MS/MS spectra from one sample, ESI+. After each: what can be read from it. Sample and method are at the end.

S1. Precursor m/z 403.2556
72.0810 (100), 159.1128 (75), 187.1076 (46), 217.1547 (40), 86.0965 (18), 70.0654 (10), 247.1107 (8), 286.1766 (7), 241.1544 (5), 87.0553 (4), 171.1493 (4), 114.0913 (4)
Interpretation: C18H35N4O6+; most likely C18H34N4O6 as [M+H]+. No structure assigned. A better scan would help confirm this. Estimated probability 0.85. Eluted at 2.2 min.
Peaks:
- 286.1766 C13H24N3O4+
- 241.1544 C12H21N2O3+
- 217.1547 C10H21N2O3+
- 187.1076 C8H15N2O3+
- 171.1493 C9H19N2O+
- 159.1128 C7H15N2O2+
- 114.0913 C6H12NO+
- 87.0553 C3H7N2O+
- 86.0965 C5H12N+
- 72.0810 C4H10N+
- 70.0654 C4H8N+

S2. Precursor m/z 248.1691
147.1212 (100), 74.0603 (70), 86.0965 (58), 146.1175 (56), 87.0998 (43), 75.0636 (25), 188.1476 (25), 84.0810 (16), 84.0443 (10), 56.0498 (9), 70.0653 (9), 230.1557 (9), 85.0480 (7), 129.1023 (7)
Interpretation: Precursor loses C2H4O2 to 188.1476. By mass alone: 146.1175 C7H16NO2+, 86.0965 C5H12N+, 84.0810 C5H10N+, 74.0603 C3H8NO+, 70.0653 C4H8N+, 56.0498 C3H6N+. Commonly read as 86.0965 (leucine or isoleucine immonium), 84.0810 (lysine or pipecolate immonium), though other structures fit. No formula scored well. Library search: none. Eluted at 2.2 min.

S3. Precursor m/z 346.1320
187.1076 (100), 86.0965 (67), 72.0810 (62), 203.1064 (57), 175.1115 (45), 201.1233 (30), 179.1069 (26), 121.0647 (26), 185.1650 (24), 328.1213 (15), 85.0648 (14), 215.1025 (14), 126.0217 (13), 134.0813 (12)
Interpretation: Precursor loses H2O to 328.1213. By mass alone: 134.0813 C5H12NO3+, 121.0647 C8H9O+, 86.0965 C5H12N+, 85.0648 C5H9O+, 72.0810 C4H10N+. Commonly read as 86.0965 (leucine or isoleucine immonium), though other structures fit. No formula scored well. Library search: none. Eluted at 2.2 min.

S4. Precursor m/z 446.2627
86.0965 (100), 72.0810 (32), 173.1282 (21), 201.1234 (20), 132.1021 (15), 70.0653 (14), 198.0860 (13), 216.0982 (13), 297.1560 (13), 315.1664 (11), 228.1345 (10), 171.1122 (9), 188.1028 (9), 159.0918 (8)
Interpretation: Best ion formula, uncertain: C19H36N5O7+. Estimated probability 0.84. Eluted at 2.3 min.
Peaks:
- 315.1664 C13H23N4O5+
- 297.1560 C13H21N4O4+
- 228.1345 C10H18N3O3+
- 216.0982 C8H14N3O4+
- 201.1234 C9H17N2O3+
- 188.1028 C7H14N3O3+
- 173.1282 C8H17N2O2+
- 171.1122 C8H15N2O2+
- 159.0918 C10H11N2+
- 132.1021 C6H14NO2+
- 86.0965 C5H12N+
- 72.0810 C4H10N+
- 70.0653 C4H8N+

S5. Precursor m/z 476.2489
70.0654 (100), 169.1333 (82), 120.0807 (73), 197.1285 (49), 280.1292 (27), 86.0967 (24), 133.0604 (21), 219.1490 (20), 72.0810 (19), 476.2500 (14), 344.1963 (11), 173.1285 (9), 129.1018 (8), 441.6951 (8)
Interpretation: C23H34N5O6+; most likely C23H33N5O6 as [M+H]+. No structure assigned. Estimated probability 0.89. Eluted at 2.3 min.
Possible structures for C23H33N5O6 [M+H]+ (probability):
- Pro-Val-Asn-Phe, CC(C)C(NC(=O)C1CCCN1)C(=O)NC(CC(N)=O)C(=O)NC(Cc1ccccc1)C(=O)O (19%)
- CC(C)C(NC(=O)C1CCCN1)C(=O)NC(Cc1ccccc1)C(=O)NC(CC(N)=O)C(=O)O (in silico) (4%)
- other (77%)
Peaks:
- 476.2500 precursor
- 344.1963 C19H26N3O3+
- 280.1292 C13H18N3O4+
- 219.1490 C13H19N2O+
- 197.1285 C10H17N2O2+
- 173.1285 C8H17N2O2+
- 169.1333 C9H17N2O+
- 133.0604 C4H9N2O3+
- 129.1018 C6H13N2O+
- 120.0807 C8H10N+
- 86.0967 C5H12N+
- 72.0810 C4H10N+
- 70.0654 C4H8N+

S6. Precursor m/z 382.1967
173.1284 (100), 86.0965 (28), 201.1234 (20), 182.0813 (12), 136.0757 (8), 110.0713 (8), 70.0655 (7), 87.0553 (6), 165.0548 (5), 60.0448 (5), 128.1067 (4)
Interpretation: [M+H]+ of C18H27N3O6; a weak lead is Ser-Leu-Tyr, CC(C)CC(NC(=O)C(N)CO)C(=O)NC(Cc1ccc(O)cc1)C(=O)O or something close to it. Likely class: Polypeptides. Estimated probability 0.52. Eluted at 2.3 min.
Possible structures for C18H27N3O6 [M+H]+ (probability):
- Ser-Ile-Tyr, CCC(C)C(NC(=O)C(N)CO)C(=O)NC(Cc1ccc(O)cc1)C(=O)O (7%)
- Ser-Leu-Tyr, CC(C)CC(NC(=O)C(N)CO)C(=O)NC(Cc1ccc(O)cc1)C(=O)O (6%)
- other (87%)
Peaks:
- 201.1234 C9H17N2O3+
- 182.0813 C9H12NO3+
- 173.1284 C8H17N2O2+
- 165.0548 C9H9O3+
- 136.0757 C8H10NO+
- 128.1067 C7H14NO+
- 110.0713 C5H8N3+
- 87.0553 C3H7N2O+
- 86.0965 C5H12N+
- 70.0655 C4H8N+
- 60.0448 C2H6NO+

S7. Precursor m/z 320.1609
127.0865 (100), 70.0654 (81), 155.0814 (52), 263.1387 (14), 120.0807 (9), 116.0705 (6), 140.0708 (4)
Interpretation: [M+H]+ of C16H21N3O4; a weak lead is Gly-Phe-Pro, NCC(=O)NC(Cc1ccccc1)C(=O)N1CCCC1C(=O)O or something close to it. Estimated probability 0.52. Eluted at 2.3 min.
Possible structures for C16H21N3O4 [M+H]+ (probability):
- Gly-Phe-Pro, NCC(=O)NC(Cc1ccccc1)C(=O)N1CCCC1C(=O)O (34%)
- Gly-Pro-Phe, NCC(=O)N1CCCC1C(=O)NC(Cc1ccccc1)C(=O)O (15%)
- other (51%)
Peaks:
- 263.1387 C14H19N2O3+ (C2H3NO lost)
- 155.0814 C7H11N2O2+
- 140.0708 C7H10NO2+
- 127.0865 C6H11N2O+
- 120.0807 C8H10N+
- 116.0705 C5H10NO2+
- 70.0654 C4H8N+

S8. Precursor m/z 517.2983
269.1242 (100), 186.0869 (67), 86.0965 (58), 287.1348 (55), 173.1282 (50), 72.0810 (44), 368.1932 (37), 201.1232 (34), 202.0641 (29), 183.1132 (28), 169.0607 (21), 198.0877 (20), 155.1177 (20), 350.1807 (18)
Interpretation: [M+H]+ of C22H40N6O8; a weak lead is CC(C)CC(NC(=O)C(NC(=O)C(NC(=O)C(CC(N)=O)NC(=O)C(C)N)C(C)O)C(C)C)C(=O)O or something close to it. Likely class: Carboxylic acids and derivatives. Estimated probability 0.51. Eluted at 2.4 min.
Possible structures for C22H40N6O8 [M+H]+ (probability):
- CC(C)CC(NC(=O)C(NC(=O)C(NC(=O)C(CC(N)=O)NC(=O)C(C)N)C(C)O)C(C)C)C(=O)O (11%)
- other (89%)
Peaks:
- 368.1932 C16H26N5O5+
- 350.1807 C15H28NO8+
- 287.1348 C11H19N4O5+
- 269.1242 C11H17N4O4+
- 202.0641 C15H8N+
- 201.1232 C9H17N2O3+
- 198.0877 C8H12N3O3+
- 186.0869 C7H12N3O3+
- 183.1132 C9H15N2O2+
- 173.1282 C8H17N2O2+
- 169.0607 C7H9N2O3+
- 155.1177 C8H15N2O+
- 86.0965 C5H12N+
- 72.0810 C4H10N+

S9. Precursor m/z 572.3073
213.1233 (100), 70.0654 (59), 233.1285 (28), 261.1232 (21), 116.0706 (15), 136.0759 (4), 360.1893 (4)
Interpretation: By mass alone: 116.0706 C5H10NO2+, 70.0654 C4H8N+. Commonly read as 70.0654 (proline immonium), though other structures fit. No formula scored well. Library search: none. Eluted at 2.4 min.

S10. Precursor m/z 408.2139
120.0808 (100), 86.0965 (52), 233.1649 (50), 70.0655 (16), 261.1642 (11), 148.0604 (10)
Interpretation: C20H30N3O6+; most likely C20H29N3O6 as [M+H]+. No structure assigned. Estimated probability 0.98. Eluted at 2.4 min.
Possible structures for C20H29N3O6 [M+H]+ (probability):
- Leu-Phe-Glu, CC(C)CC(N)C(=O)NC(Cc1ccccc1)C(=O)NC(CCC(=O)O)C(=O)O (28%)
- Ile-Phe-Glu, CCC(C)C(N)C(=O)NC(Cc1ccccc1)C(=O)NC(CCC(=O)O)C(=O)O (17%)
- other (55%)
Peaks:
- 233.1649 C14H21N2O+
- 148.0604 C5H10NO4+
- 120.0808 C8H10N+
- 86.0965 C5H12N+
- 70.0655 C4H8N+

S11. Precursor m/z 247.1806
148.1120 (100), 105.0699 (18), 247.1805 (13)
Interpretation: Best ion formula, uncertain: C15H23N2O+. Estimated probability 0.84. Eluted at 2.5 min.
Possible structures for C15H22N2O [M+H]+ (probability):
- 2-(2-phenylethylamino)-1-pyrrolidin-1-ylpropan-1-one, CC(NCCc1ccccc1)C(=O)N1CCCC1 (36%)
- other (64%)
Peaks:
- 247.1805 precursor
- 148.1120 C10H14N+ (C5H9NO lost)
- 105.0699 C8H9+

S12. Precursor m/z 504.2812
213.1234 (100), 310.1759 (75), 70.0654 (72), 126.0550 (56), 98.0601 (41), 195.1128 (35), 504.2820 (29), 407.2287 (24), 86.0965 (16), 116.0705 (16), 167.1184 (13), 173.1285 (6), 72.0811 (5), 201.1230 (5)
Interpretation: [M+H]+ of C25H37N5O6; a weak lead is O=C(O)C1CCCN1C(=O)C1CCCN1C(=O)C1CCCN1C(=O)C1CCCN1C(=O)C1CCCN1 or something close to it. Estimated probability 0.53. Eluted at 2.5 min.
Possible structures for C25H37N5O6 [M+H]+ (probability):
- O=C(O)C1CCCN1C(=O)C1CCCN1C(=O)C1CCCN1C(=O)C1CCCN1C(=O)C1CCCN1 (46%)
- other (54%)
Peaks:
- 504.2820 precursor
- 407.2287 C20H31N4O5+ (C5H7NO lost)
- 310.1759 C15H24N3O4+
- 213.1234 C10H17N2O3+
- 201.1230 C9H17N2O3+
- 195.1128 C10H15N2O2+
- 173.1285 C8H17N2O2+
- 167.1184 C9H15N2O+
- 126.0550 C6H8NO2+
- 116.0705 C5H10NO2+
- 98.0601 C5H8NO+
- 86.0965 C5H12N+
- 72.0811 C4H10N+
- 70.0654 C4H8N+

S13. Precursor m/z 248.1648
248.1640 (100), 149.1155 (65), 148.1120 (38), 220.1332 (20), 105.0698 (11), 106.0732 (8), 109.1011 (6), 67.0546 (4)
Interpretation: Best ion formula, uncertain: C15H22NO2+. Eluted at 2.6 min.

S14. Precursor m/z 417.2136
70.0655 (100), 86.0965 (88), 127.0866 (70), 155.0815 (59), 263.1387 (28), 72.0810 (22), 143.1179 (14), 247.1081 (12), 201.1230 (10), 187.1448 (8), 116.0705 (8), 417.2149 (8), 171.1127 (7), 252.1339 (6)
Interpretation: C21H29N4O5+; most likely C21H28N4O5 as [M+H]+. No structure assigned. Estimated probability 0.82. Eluted at 2.6 min.
Possible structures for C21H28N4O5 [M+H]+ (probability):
- NCC(=O)N1CCCC1C(=O)NC(Cc1ccccc1)C(=O)N1CCCC1C(=O)O (in silico) (22%)
- other (78%)
Peaks:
- 417.2149 precursor
- 263.1387 C14H19N2O3+
- 252.1339 C12H18N3O3+
- 247.1081 C13H15N2O3+
- 201.1230 C9H17N2O3+
- 187.1448 C9H19N2O2+
- 171.1127 C8H15N2O2+
- 155.0815 C7H11N2O2+
- 143.1179 C7H15N2O+
- 127.0866 C6H11N2O+
- 116.0705 C5H10NO2+
- 86.0965 C5H12N+
- 72.0810 C4H10N+
- 70.0655 C4H8N+

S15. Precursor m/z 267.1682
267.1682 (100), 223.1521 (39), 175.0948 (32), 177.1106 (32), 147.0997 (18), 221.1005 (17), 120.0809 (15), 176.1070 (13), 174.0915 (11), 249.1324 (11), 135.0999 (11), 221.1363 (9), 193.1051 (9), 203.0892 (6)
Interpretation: The ion is C12H24N2NaO3+. This ion alone may not settle the call. Eluted at 2.7 min.

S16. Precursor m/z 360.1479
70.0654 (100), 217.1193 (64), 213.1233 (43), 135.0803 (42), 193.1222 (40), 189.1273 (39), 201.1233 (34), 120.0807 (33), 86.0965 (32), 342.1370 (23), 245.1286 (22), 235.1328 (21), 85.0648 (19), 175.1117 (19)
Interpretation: The ion is C16H26NO6S+. A better scan would help confirm this. Estimated probability 0.96. Eluted at 2.7 min.
Peaks:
- 342.1370 C16H24NO5S+ (H2O lost)
- 235.1328 C14H19O3+
- 193.1222 C12H17O2+
- 189.1273 C13H17O+
- 175.1117 C12H15O+
- 135.0803 C9H11O+
- 120.0807 C8H10N+
- 86.0965 C5H12N+
- 85.0648 C5H9O+
- 70.0654 C4H8N+

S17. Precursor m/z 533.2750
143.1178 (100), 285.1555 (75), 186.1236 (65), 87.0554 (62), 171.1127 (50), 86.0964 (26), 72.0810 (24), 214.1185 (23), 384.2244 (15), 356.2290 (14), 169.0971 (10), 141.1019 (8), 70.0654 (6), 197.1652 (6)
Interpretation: By mass alone: 171.1127 C8H15N2O2+, 169.0971 C8H13N2O2+, 143.1178 C7H15N2O+, 141.1019 C7H13N2O+, 87.0554 C3H7N2O+, 86.0964 C5H12N+, 72.0810 C4H10N+, 70.0654 C4H8N+. Commonly read as 86.0964 (leucine or isoleucine immonium), though other structures fit. No formula scored well. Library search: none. Eluted at 2.8 min.

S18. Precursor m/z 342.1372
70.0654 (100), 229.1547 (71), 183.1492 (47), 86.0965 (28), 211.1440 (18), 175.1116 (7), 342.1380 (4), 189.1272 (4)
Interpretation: Best ion formula, uncertain: C16H24NO5S+. This ion alone may not settle the call. Eluted at 2.8 min.

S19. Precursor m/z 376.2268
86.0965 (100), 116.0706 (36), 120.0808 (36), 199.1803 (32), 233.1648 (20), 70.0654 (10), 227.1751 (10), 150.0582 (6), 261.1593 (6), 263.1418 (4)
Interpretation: By mass alone: 120.0808 C8H10N+, 116.0706 C5H10NO2+, 86.0965 C5H12N+, 70.0654 C4H8N+. Commonly read as 120.0808 (phenylalanine immonium), 86.0965 (leucine or isoleucine immonium), though other structures fit. Tentative formulas, best first: C17H34N3O4S+ (score 0.38, explains 91%). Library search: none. Eluted at 2.8 min.

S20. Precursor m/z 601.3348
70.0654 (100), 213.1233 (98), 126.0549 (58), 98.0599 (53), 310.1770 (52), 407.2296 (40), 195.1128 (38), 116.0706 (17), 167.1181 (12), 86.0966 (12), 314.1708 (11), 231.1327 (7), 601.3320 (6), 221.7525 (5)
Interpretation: Likely O=C(O)C1CCCN1C(=O)C1CCCN1C(=O)C1CCCN1C(=O)C1CCCN1C(=O)C1CCCN1C(=O)C1CCCN1 or a close isomer (C30H44N6O7, [M+H]+). Estimated probability 0.74. Eluted at 2.8 min.
Possible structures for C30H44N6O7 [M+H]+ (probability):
- O=C(O)C1CCCN1C(=O)C1CCCN1C(=O)C1CCCN1C(=O)C1CCCN1C(=O)C1CCCN1C(=O)C1CCCN1 (74%)
- other (26%)
Peaks:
- 601.3320 precursor
- 407.2296 C20H31N4O5+
- 314.1708 C14H24N3O5+
- 310.1770 C15H24N3O4+
- 213.1233 C10H17N2O3+
- 195.1128 C10H15N2O2+
- 167.1181 C9H15N2O+
- 126.0549 C6H8NO2+
- 116.0706 C5H10NO2+
- 98.0599 C5H8NO+
- 86.0966 C5H12N+
- 70.0654 C4H8N+

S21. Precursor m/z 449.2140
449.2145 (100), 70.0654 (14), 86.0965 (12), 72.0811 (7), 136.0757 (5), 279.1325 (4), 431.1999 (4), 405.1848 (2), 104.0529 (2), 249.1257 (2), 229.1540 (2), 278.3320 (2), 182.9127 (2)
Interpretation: By mass alone: 136.0757 C8H10NO+, 86.0965 C5H12N+, 72.0811 C4H10N+, 70.0654 C4H8N+. Commonly read as 136.0757 (tyrosine immonium), 86.0965 (leucine or isoleucine immonium), 70.0654 (proline immonium), though other structures fit. No formula scored well. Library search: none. Eluted at 2.8 min.

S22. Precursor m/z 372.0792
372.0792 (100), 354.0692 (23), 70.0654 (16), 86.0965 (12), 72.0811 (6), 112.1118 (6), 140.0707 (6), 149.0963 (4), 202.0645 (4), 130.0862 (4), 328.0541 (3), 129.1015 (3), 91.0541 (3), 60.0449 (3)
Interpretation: Precursor loses H2O to 354.0692. By mass alone: 149.0963 C10H13O+, 140.0707 C7H10NO2+, 130.0862 C6H12NO2+, 112.1118 C7H14N+, 91.0541 C7H7+, 86.0965 C5H12N+, 72.0811 C4H10N+, 70.0654 C4H8N+, 60.0449 C2H6NO+. Commonly read as 86.0965 (leucine or isoleucine immonium), 70.0654 (proline immonium), though other structures fit. Tentative formulas, best first: C20H16ClFNO3+ (score 0.09, explains 77%). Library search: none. Eluted at 2.8 min.

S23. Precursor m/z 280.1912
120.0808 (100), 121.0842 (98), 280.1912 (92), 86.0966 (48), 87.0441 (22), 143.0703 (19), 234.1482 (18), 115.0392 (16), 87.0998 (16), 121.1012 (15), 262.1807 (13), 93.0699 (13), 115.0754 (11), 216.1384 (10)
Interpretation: Best ion formula, uncertain: C16H26NO3+. A better scan would help confirm this. Estimated probability 0.81. Eluted at 2.8 min.
Possible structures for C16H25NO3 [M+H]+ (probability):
- CC1CC(=O)C23CCCN4CCCC2(O)C4(O)CC3C1 (6%)
- CC1CC2CC(=O)C3(O)CCCN4CCCC23C4(O)C1 (6%)
- CC1CC(O)C23CCCN4CCCC42C(=O)CC3C1O (4%)
- Serratine, CC1(O)CC(O)C23CCCN4CCCC42C(=O)CC3C1 (3%)
- other (81%)
Peaks:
- 280.1912 precursor
- 262.1807 C16H24NO2+ (H2O lost)
- 234.1482 C14H20NO2+ (C2H6O lost)
- 216.1384 C14H18NO+ (C2H8O2 lost)
- 143.0703 C7H11O3+
- 121.1012 C9H13+
- 120.0808 C8H10N+
- 115.0754 C6H11O2+
- 115.0392 C5H7O3+
- 93.0699 C7H9+
- 87.0441 C4H7O2+
- 86.0966 C5H12N+

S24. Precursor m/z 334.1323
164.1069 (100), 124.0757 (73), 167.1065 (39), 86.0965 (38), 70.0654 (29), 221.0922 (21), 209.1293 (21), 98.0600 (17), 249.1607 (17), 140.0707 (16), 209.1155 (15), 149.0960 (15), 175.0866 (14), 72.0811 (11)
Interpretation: Best ion formula, uncertain: C14H24NO6S+. This ion alone may not settle the call. Estimated probability 0.81. Eluted at 2.9 min.
Peaks:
- 167.1065 C10H15O2+
- 164.1069 C10H14NO+
- 149.0960 C10H13O+
- 140.0707 C7H10NO2+
- 124.0757 C7H10NO+
- 98.0600 C5H8NO+
- 86.0965 C5H12N+
- 72.0811 C4H10N+
- 70.0654 C4H8N+

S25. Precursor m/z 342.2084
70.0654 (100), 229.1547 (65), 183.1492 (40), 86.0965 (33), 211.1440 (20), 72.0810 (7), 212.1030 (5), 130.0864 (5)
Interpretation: By mass alone: 86.0965 C5H12N+, 72.0810 C4H10N+, 70.0654 C4H8N+. Commonly read as 86.0965 (leucine or isoleucine immonium), 70.0654 (proline immonium), though other structures fit. No formula scored well. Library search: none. Eluted at 2.9 min.

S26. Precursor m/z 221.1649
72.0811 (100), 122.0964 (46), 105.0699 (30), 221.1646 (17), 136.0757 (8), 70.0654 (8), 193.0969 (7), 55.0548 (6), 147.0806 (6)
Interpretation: [M+H]+ of C13H20N2O; best candidate, uncertain: 2-amino-3-methyl-N-(2-phenylethyl)butanamide, CC(C)C(N)C(=O)NCCc1ccccc1. Likely class: Carboxylic acids and derivatives. Estimated probability 0.69. Eluted at 2.9 min.
Possible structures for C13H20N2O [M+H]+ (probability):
- 2-amino-3-methyl-N-(2-phenylethyl)butanamide, CC(C)C(N)C(=O)NCCc1ccccc1 (69%)
- other (31%)
Peaks:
- 221.1646 precursor
- 147.0806 C10H11O+ (C3H10N2 lost)
- 136.0757 C8H10NO+ (C5H11N lost)
- 122.0964 C8H12N+ (C5H9NO lost)
- 105.0699 C8H9+
- 72.0811 C4H10N+
- 70.0654 C4H8N+
- 55.0548 C4H7+

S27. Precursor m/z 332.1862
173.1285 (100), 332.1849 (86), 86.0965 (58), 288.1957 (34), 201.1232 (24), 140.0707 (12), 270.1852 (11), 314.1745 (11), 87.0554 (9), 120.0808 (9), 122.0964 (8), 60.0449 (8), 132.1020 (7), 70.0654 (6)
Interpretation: Precursor loses H2O to 314.1745, CO2 to 288.1957. By mass alone: 173.1285 C8H17N2O2+, 140.0707 C7H10NO2+, 132.1020 C6H14NO2+, 122.0964 C8H12N+, 120.0808 C8H10N+, 87.0554 C3H7N2O+, 86.0965 C5H12N+, 70.0654 C4H8N+, 60.0449 C2H6NO+. Commonly read as 86.0965 (leucine or isoleucine immonium), though other structures fit. No formula scored well. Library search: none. Eluted at 2.9 min.

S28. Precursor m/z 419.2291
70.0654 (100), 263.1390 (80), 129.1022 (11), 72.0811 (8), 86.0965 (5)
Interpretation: [M+H]+ of C21H30N4O5; a weak lead is CCC(C)C(N)C(=O)NC(C(=O)NC(Cc1c[nH]c2ccccc12)C(=O)O)C(C)O or something close to it. A better scan would help confirm this. Estimated probability 0.51. Eluted at 3.0 min.
Possible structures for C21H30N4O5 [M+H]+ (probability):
- CCC(C)C(N)C(=O)NC(C(=O)NC(Cc1c[nH]c2ccccc12)C(=O)O)C(C)O (27%)
- CCC(C)C(NC(=O)C(N)C(C)O)C(=O)NC(Cc1c[nH]c2ccccc12)C(=O)O (3%)
- other (70%)
Peaks:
- 263.1390 C14H19N2O3+
- 129.1022 C6H13N2O+
- 86.0965 C5H12N+
- 72.0811 C4H10N+
- 70.0654 C4H8N+

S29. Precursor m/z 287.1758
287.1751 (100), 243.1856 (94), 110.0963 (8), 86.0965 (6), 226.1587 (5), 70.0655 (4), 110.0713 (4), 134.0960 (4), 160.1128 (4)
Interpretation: C17H23N2O2+; most likely C17H22N2O2 as [M+H]+. No structure assigned. Estimated probability 0.78. Eluted at 3.0 min.
Peaks:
- 287.1751 precursor
- 243.1856 C16H23N2+ (CO2 lost)
- 226.1587 C16H20N+ (CH3NO2 lost)
- 160.1128 C11H14N+
- 134.0960 C9H12N+
- 110.0963 C7H12N+
- 86.0965 C5H12N+
- 70.0655 C4H8N+

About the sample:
Source given for the study: environmental samples
Acquired on: Q Exactive
Study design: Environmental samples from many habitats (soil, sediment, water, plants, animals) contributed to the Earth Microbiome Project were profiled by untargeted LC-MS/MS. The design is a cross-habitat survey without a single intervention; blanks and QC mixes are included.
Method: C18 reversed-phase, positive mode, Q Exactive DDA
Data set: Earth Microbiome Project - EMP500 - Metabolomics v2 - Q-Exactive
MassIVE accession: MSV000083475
